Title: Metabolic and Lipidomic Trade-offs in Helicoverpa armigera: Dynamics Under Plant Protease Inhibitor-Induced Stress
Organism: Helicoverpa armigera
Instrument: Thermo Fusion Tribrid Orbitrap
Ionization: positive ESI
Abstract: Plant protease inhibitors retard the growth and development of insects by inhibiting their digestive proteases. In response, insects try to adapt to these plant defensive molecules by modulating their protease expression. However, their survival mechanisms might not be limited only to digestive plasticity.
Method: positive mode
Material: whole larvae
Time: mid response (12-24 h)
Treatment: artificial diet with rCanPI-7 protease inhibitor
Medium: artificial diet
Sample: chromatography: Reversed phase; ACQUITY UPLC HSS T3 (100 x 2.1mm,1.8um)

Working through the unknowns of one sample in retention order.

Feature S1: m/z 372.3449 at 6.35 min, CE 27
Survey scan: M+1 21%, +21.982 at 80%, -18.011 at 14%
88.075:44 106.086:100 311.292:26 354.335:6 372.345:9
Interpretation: [M+H]+ of C22H45NO3; probably N,N-bis(2-hydroxyethyl)octadecanamide, CCCCCCCCCCCCCCCCCC(=O)N(CCO)CCO or a near isomer. Likely class: Fatty Acyls. (p = 0.77).
Possible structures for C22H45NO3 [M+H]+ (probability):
N,N-bis(2-hydroxyethyl)octadecanamide, CCCCCCCCCCCCCCCCCC(=O)N(CCO)CCO, p=0.77
other, p=0.23
Peak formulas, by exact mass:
88.075 C4H10NO+
106.086 C4H12NO2+
311.292 C20H39O2+
354.335 C22H44NO2+
372.345 C22H46NO3+ (precursor)

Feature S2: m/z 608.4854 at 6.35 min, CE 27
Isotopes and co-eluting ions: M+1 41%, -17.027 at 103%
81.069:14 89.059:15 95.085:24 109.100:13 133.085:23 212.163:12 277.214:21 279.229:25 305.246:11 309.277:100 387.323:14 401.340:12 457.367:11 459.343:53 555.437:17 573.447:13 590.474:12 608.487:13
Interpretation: Best ion formula, uncertain: C36H66NO6+. Another ion of the same compound would help confirm this. (p = 0.85).
Peak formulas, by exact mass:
81.069 C6H9+
95.085 C7H11+
109.100 C8H13+
212.163 C12H22NO2+
277.214 C18H29O2+
279.229 C18H31O2+
305.246 C20H33O2+
309.277 C20H37O2+
387.323 C26H43O2+
401.340 C27H45O2+
555.437 C36H59O4+
573.447 C36H61O5+
590.474 C36H64NO5+
608.487 C36H66NO6+ (precursor)

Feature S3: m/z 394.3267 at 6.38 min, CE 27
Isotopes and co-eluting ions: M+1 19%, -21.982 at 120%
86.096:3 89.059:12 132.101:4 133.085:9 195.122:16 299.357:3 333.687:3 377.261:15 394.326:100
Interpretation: Tentatively N,N-bis(2-hydroxyethyl)octadecanamide, CCCCCCCCCCCCCCCCCC(=O)N(CCO)CCO or a related isomer (C22H45NO3, [M+Na]+). Another ion of the same compound would help confirm this. (p = 0.69).
Peak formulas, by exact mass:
86.096 C5H12N+
132.101 C6H14NO2+
394.326 C22H45NNaO3+ (precursor)

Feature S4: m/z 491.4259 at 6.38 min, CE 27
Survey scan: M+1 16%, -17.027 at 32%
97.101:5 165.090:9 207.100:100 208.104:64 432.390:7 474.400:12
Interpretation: Tentatively alpha-TOCHOPHERYL ACETATE, CC(=O)Oc1c(C)c(C)c2c(c1C)CCC(C)(CCCC(C)CCCC(C)CCCC(C)C)O2 or a related isomer (C31H52O3, [M+NH4]+). The selected precursor is its M+1 isotope peak. (p = 0.56)

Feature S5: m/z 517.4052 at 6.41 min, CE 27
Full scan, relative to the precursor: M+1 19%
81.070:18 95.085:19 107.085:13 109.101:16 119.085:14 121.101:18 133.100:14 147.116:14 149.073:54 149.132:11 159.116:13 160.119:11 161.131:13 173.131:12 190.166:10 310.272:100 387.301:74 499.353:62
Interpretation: Fragments with one fitting formula: 149.132 C11H17+, 133.100 C10H13+, 121.101 C9H13+, 119.085 C9H11+, 109.101 C8H13+, 107.085 C8H11+, 95.085 C7H11+, 81.070 C6H9+. No formula scored well. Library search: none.

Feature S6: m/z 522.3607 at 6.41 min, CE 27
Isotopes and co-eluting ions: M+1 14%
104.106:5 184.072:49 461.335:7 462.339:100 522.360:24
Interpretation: The ion is C26H53NO7P+. This scan alone may not settle the call.

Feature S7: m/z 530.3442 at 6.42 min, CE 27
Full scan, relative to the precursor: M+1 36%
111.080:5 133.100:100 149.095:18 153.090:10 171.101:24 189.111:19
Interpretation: Ion C31H48NO6+, likely [M+NH4]+ of C31H44O6; structure open. (p = 0.89).
Peak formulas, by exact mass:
111.080 C7H11O+
133.100 C10H13+
149.095 C10H13O+
153.090 C9H13O2+
171.101 C9H15O3+
189.111 C9H17O4+

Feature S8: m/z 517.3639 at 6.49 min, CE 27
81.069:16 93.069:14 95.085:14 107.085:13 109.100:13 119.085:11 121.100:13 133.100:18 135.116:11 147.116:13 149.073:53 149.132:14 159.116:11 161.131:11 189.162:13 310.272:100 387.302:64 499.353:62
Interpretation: Mass differences fit H2O to 499.353. Ranked ion formulas (unconfirmed): C30H49N2O5+ (92% of fragment height); C27H53N2O5S+ (100% of fragment height). The first would be C30H48N2O5 as [M+H]+. Under C30H49N2O5+: assigned ions: 499.353 C30H47N2O4+, 310.272 C19H36NO2+, 189.162 C14H21+, 161.131 C12H17+, 159.116 C12H15+, 149.132 C11H17+, 147.116 C11H15+, 135.116 C10H15+, 133.100 C10H13+, 121.100 C9H13+, 119.085 C9H11+, 109.100 C8H13+, 107.085 C8H11+, 95.085 C7H11+, 93.069 C7H9+, 81.069 C6H9+. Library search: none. The spectrum may be mixed.
